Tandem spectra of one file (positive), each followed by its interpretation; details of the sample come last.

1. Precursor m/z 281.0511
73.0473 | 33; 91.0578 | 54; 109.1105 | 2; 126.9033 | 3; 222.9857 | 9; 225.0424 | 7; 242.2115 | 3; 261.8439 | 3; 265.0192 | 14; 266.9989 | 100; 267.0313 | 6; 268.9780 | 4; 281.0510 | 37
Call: Reads as siloxane background ion. (p = 0.95). RT 155 s.

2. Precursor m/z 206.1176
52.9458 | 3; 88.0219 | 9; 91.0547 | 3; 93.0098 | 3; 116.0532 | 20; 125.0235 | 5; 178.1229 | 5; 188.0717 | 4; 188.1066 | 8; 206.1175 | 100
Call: The ion is C12H16NO2+. This scan alone may not settle the call. RT 159 s.

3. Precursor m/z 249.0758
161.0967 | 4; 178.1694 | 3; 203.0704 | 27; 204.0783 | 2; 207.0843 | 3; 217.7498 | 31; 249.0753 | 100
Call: Ion formula probably C13H13O5+. RT 176 s.

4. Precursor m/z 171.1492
55.0184 | 3; 55.0549 | 34 "C4H7+"; 63.0170 | 2; 67.0546 | 2; 69.0704 | 4; 72.0450 | 94 "C3H6NO+"; 79.0547 | 3; 81.0704 | 3; 83.0860 | 37 "C6H11+"; 89.0714 | 100 "C3H9N2O+"; 97.0651 | 2; 97.1017 | 15 "C7H13+"; 100.1125 | 17 "C6H14N+"; 107.0858 | 4 "C8H11+"; 116.9394 | 2; 125.0953 | 2; 148.9774 | 3; 171.1491 | 84 "C9H19N2O+ precursor"
Call: C9H19N2O+; most likely C9H18N2O as [M+H]+. No structure assigned. (p = 0.88). RT 166 s.
Possible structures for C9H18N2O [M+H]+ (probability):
3-Cyclohexyl-1,1-dimethylurea, CN(C)C(=O)NC1CCCCC1, p=0.27
other, p=0.73

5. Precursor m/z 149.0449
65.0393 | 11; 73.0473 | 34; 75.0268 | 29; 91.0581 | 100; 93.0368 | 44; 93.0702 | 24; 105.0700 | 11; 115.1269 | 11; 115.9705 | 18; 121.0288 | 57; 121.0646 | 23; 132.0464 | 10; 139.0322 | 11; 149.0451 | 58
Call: No confident match or formula. RT 167 s.

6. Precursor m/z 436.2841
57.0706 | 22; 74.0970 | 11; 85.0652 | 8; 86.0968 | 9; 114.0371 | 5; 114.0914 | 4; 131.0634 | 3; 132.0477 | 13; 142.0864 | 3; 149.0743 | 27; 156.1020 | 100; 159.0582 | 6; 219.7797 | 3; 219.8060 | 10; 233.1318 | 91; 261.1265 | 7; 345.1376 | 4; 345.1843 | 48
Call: Low-mass fragments fit 156.1020 C8H14NO2+, 86.0968 C5H12N+, 85.0652 C5H9O+, 74.0970 C4H12N+. RT 197 s.

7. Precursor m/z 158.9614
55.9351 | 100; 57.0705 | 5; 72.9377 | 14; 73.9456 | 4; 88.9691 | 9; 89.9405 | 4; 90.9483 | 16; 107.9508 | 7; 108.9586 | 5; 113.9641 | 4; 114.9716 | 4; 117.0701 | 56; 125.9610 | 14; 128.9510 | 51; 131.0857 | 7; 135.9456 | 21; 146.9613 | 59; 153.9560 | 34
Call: Reads as inorganic or metal-containing ion. (p = 0.80). RT 193 s.

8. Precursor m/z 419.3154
57.0705 | 54 "C4H9+"; 58.9346 | 4; 71.0861 | 100 "C5H11+"; 76.9655 | 4; 85.1018 | 46 "C6H13+"; 93.8872 | 4; 149.0235 | 93 "C8H5O3+"; 218.8813 | 5; 218.9082 | 20; 218.9415 | 9; 303.3275 | 5; 350.2866 | 4; 407.9949 | 4
Call: C26H43O4+; most likely C26H42O4 as [M+H]+. No structure assigned. Likely class: Benzene and substituted derivatives. (p = 0.96). RT 158 s.
Possible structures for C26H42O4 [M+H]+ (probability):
Diisononyl phthalate, CC(C)CCCCCCOC(=O)c1ccccc1C(=O)OCCCCCCC(C)C, p=0.30
Bis(3,5,5-trimethylhexyl) phthalate, CC(CCOC(=O)c1ccccc1C(=O)OCCC(C)CC(C)(C)C)CC(C)(C)C, p=0.05
bis(2,4-dimethylheptyl) benzene-1,2-dicarboxylate, CCCC(C)CC(C)COC(=O)c1ccccc1C(=O)OCC(C)CC(C)CCC, p=0.03
other, p=0.62

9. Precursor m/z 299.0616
53.0453 | 6; 69.0702 | 6 "C5H9+"; 94.9779 | 6; 114.0553 | 8; 117.0698 | 22 "C9H9+"; 118.0651 | 11 "C8H8N+"; 130.0656 | 6 "C9H8N+"; 160.0751 | 17; 182.1171 | 7; 283.0298 | 17 "C11H12N2O3PS+"; 285.0279 | 10; 299.0617 | 100 "C12H16N2O3PS+ precursor"
Call: Ion formula probably C12H16N2O3PS+. This scan alone may not settle the call. (p = 0.67). RT 181 s.

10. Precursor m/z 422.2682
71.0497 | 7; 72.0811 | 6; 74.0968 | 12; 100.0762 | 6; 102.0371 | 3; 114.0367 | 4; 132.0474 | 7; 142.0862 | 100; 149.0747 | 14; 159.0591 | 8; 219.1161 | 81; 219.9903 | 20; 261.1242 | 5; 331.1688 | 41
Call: Ranked ion formulas (unconfirmed): C19H40N3O5S+ 0.22. Low-mass fragments fit 142.0862 C7H12NO2+, 100.0762 C5H10NO+, 74.0968 C4H12N+, 72.0811 C4H10N+, 71.0497 C4H7O+. RT 167 s.

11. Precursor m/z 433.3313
57.0705 | 25 "C4H9+"; 71.0862 | 42 "C5H11+"; 85.1017 | 19 "C6H13+"; 86.0602 | 6; 149.0236 | 22 "C8H5O3+"; 169.9901 | 7; 187.0787 | 5; 233.9246 | 5; 271.0597 | 100; 393.1946 | 6
Call: The ion is C27H45O4+. Likely class: Benzene and substituted derivatives. (p = 0.95). RT 163 s.

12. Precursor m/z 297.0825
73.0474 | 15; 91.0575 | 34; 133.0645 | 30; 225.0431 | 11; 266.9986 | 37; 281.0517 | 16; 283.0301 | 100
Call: Reads as metal adduct ion. (p = 0.52). RT 195 s.

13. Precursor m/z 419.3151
57.0705 | 48 "C4H9+"; 65.9224 | 4; 71.0861 | 100 "C5H11+"; 78.8832 | 4; 85.1016 | 44 "C6H13+"; 149.0233 | 82 "C8H5O3+"; 170.1963 | 4; 217.9458 | 9; 217.9715 | 35; 303.3338 | 8; 401.7007 | 4
Call: C26H43O4+; most likely C26H42O4 as [M+H]+. No structure assigned. Likely class: Benzene and substituted derivatives. (p = 0.96). RT 179 s.
Possible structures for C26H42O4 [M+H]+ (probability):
Diisononyl phthalate, CC(C)CCCCCCOC(=O)c1ccccc1C(=O)OCCCCCCC(C)C, p=0.30
Bis(3,5,5-trimethylhexyl) phthalate, CC(CCOC(=O)c1ccccc1C(=O)OCCC(C)CC(C)(C)C)CC(C)(C)C, p=0.05
bis(2,4-dimethylheptyl) benzene-1,2-dicarboxylate, CCCC(C)CC(C)COC(=O)c1ccccc1C(=O)OCC(C)CC(C)CCC, p=0.03
other, p=0.62

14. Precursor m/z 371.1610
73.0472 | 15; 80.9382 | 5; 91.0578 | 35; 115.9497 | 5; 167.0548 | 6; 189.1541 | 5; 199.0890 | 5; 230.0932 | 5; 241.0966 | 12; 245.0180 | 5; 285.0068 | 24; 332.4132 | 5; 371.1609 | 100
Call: Reads as siloxane background ion. This scan alone may not settle the call. (p = 0.93). RT 172 s.

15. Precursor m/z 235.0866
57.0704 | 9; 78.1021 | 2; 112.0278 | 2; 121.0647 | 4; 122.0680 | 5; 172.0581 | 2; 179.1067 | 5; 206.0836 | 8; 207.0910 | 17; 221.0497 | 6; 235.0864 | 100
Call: Ion formula probably C15H11N2O+. RT 155 s.

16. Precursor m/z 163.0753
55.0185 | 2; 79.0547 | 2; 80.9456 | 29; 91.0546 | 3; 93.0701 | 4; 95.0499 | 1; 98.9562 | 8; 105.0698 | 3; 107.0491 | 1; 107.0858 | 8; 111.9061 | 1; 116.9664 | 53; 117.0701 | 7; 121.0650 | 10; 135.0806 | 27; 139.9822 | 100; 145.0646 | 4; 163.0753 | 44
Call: The ion is C10H11O2+. This scan alone may not settle the call. Much of the strong signal is not assigned to this ion. RT 173 s.

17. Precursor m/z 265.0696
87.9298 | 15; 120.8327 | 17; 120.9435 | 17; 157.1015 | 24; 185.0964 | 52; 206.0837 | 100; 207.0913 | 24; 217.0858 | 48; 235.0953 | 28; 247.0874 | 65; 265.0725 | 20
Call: The ion is C12H10N4NaO2+. This ion alone may not settle the call. RT 163 s.

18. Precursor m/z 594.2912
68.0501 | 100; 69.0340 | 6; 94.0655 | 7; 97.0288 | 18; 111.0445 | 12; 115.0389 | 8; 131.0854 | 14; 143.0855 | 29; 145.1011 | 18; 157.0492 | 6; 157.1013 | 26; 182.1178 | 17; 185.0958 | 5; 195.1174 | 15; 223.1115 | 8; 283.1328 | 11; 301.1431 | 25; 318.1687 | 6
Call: Ranked ion formulas (unconfirmed): C30H44NO11+ 0.82. Assuming C30H44NO11+: fragment formulas: 301.1431 C18H21O4+, 283.1328 C18H19O3+, 223.1115 C16H15O+, 195.1174 C15H15+, 185.0958 C13H13O+, 182.1178 C10H16NO2+, 157.1013 C12H13+, 157.0492 C7H9O4+, 145.1011 C11H13+, 143.0855 C11H11+, 131.0854 C10H11+, 115.0389 C5H7O3+, 111.0445 C6H7O2+, 97.0288 C5H5O2+, 69.0340 C4H5O+. RT 195 s.

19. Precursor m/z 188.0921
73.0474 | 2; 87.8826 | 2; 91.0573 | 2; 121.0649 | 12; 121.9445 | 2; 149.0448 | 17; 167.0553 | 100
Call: Reads as siloxane background ion. (p = 0.95). RT 173 s.

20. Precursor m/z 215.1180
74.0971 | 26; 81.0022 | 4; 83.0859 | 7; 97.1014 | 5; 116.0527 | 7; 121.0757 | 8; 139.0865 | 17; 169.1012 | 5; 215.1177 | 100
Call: C13H15N2O+; most likely C13H14N2O as [M+H]+. No structure assigned. RT 166 s.

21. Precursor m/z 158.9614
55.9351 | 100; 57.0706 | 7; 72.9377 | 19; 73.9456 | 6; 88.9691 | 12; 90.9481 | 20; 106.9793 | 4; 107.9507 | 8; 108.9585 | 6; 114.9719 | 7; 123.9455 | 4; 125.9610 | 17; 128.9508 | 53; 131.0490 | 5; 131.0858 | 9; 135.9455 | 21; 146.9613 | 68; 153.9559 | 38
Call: Reads as inorganic or metal-containing ion. (p = 0.80). RT 167 s.

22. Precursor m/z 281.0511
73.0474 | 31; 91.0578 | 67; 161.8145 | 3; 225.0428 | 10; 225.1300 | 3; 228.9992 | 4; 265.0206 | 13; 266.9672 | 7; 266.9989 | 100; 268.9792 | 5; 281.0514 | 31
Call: Reads as siloxane background ion. (p = 0.95). RT 176 s.

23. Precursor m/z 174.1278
58.0739 | 2; 60.0451 | 5; 116.0578 | 6; 117.0699 | 6 "C9H9+"; 118.0650 | 4 "C8H8N+"; 118.0734 | 31; 132.0810 | 21 "C9H10N+"; 144.0813 | 3 "C10H10N+"; 145.0884 | 6 "C10H11N+•"; 159.1044 | 6 "C11H13N+•"; 174.1277 | 100 "C12H16N+ precursor"
Call: C12H16N+; most likely C12H15N as [M+H]+. No structure assigned. (p = 0.80). RT 185 s.
Possible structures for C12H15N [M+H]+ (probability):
2,2,4-Trimethyl-1,2-dihydroquinoline, CC1=CC(C)(C)Nc2ccccc21, p=0.21
3-butyl-1H-indole, CCCCc1c[nH]c2ccccc12, p=0.04
3-(2-methylpropyl)-1H-indole, CC(C)Cc1c[nH]c2ccccc12, p=0.03
other, p=0.72

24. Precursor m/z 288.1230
53.0452 | 2; 75.0506 | 2; 114.1086 | 2; 148.1118 | 4 "C10H14N+"; 161.0587 | 2; 188.1068 | 6 "C12H14NO+"; 190.1227 | 11 "C12H16NO+"; 200.1066 | 7 "C13H14NO+"; 217.1093 | 4; 217.8197 | 21; 218.0815 | 5 "C12H12NO3+"; 218.1188 | 3 "C13H16NO2+"; 228.1022 | 2 "C14H14NO2+"; 246.0831 | 2; 246.1125 | 46 "C14H16NO3+"; 260.1295 | 4 "C15H18NO3+"; 288.1229 | 100 "C16H18NO4+ precursor"
Call: C16H18NO4+; most likely C16H17NO4 as [M+H]+. No structure assigned. (p = 0.87). RT 199 s.

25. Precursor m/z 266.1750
68.0500 | 2; 69.0704 | 4; 70.0658 | 9 "C4H8N+"; 79.0546 | 7 "C6H7+"; 86.0609 | 2; 91.0545 | 3; 93.0702 | 16 "C7H9+"; 94.0656 | 20 "C6H8N+"; 107.0858 | 10 "C8H11+"; 109.0652 | 3; 115.0542 | 4 "C9H7+"; 117.0701 | 31 "C9H9+"; 132.1017 | 4; 134.0962 | 7 "C9H12N+"; 135.0804 | 100 "C9H11O+"; 152.1073 | 17 "C9H14NO+"; 223.0726 | 2; 225.1837 | 3
Call: C15H24NO3+; most likely C15H23NO3 as [M+H]+. No structure assigned. (p = 0.71). RT 186 s.

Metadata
The study covers: Botrytis cinerea, Bacillus subtilis
Acquired on: Q Exactive HF
Preparation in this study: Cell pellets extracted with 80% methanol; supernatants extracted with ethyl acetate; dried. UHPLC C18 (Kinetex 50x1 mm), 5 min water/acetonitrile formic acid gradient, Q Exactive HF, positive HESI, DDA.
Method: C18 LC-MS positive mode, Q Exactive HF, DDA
Data set: Botrytis-Bacillus - Interaction
Accession: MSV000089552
